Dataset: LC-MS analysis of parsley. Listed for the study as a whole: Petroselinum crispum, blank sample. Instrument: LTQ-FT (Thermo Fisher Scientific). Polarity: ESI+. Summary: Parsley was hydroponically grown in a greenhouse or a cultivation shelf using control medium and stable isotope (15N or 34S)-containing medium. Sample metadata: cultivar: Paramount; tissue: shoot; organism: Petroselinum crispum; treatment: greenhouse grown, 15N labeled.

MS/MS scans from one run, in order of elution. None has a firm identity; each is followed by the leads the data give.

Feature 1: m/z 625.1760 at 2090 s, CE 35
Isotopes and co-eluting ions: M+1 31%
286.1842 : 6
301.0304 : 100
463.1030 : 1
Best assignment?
Ion formula C28H33O16+; adduct and structure open. This scan alone may not settle the call.

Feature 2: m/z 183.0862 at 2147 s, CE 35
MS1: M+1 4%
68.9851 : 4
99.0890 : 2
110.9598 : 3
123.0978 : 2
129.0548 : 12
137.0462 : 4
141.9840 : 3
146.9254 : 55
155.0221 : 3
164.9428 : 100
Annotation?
Neutral losses: 3 H2O to 129.0548. Ion formula probably C6H15O6+. Some main peaks are unassigned, so the spectrum may be mixed.

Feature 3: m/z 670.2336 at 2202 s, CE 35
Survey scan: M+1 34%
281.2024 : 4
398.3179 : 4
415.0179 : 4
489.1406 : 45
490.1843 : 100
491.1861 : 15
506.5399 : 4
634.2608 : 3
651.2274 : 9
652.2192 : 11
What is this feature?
Fragment formulas: 490.1843 C28H28NO7+, 489.1406 C24H25O11+. Ion formula probably C30H40NO16+.

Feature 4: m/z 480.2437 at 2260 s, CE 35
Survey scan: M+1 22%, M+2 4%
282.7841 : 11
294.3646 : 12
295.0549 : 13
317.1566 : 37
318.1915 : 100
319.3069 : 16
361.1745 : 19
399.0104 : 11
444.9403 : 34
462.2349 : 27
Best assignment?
Neutral losses: H2O to 462.2349, C6H10O5 to 318.1915. Ion formula probably C21H38NO11+.

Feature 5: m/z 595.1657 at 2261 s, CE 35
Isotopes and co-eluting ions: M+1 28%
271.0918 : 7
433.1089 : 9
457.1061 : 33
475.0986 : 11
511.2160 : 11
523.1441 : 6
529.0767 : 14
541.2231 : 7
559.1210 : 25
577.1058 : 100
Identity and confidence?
Ion formula probably C27H31O15+. This scan alone may not settle the call. Some main peaks are unassigned, so the spectrum may be mixed.

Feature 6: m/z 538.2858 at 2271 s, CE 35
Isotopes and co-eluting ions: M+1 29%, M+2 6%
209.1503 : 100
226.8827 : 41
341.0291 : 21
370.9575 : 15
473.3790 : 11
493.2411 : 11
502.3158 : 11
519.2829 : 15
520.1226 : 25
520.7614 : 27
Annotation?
Ion formula probably C24H44NO12+. Some main peaks are unassigned, so the spectrum may be mixed.

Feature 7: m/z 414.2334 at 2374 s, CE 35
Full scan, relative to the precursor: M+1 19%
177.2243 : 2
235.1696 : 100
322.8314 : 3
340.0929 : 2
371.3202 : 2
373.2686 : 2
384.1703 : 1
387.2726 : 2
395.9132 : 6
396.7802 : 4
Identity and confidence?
Tentative formulas, best first: C17H36NO10+ (44% of fragment height).

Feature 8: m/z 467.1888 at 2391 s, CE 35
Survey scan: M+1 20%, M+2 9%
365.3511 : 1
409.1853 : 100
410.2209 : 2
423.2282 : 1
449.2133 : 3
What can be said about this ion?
Tentative formulas, best first: C21H32NaO10+ (65% of fragment height). The first would be C21H32O10 as [M+Na]+.
